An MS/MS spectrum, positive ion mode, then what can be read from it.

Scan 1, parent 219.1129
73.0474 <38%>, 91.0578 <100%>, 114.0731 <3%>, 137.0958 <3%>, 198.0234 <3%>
Composition C12H15N2O2+; not identified further. A better scan would help confirm this. Much of the strong signal is not assigned to this ion. RT 1.6 min.

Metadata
Organisms in the study include: Botrytis cinerea, Bacillus subtilis
Mass spectrometer: Q Exactive HF
Run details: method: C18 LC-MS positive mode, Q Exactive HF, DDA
Title: Botrytis-Bacillus - Interaction
Keywords: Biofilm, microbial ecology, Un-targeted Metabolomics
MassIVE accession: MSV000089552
